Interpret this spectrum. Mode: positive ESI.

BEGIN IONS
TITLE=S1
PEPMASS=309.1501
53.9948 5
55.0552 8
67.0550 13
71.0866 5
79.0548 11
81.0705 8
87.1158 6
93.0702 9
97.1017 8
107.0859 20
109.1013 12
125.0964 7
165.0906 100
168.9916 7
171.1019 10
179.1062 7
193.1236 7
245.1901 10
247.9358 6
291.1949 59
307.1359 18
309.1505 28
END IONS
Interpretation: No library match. No formula scored well. Low-mass fragments fit 171.1019 C9H15O3+, 125.0964 C8H13O+, 109.1013 C8H13+, 107.0859 C8H11+, 97.1017 C7H13+, 93.0702 C7H9+, 81.0705 C6H9+, 79.0548 C6H7+. Retention 31.7 min.

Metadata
MS platform: Q Exactive
Study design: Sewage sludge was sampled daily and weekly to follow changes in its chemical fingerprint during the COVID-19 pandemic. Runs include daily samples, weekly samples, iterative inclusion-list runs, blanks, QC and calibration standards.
Method: iterative inclusion list acquisition
Material: sewage sludge
Project: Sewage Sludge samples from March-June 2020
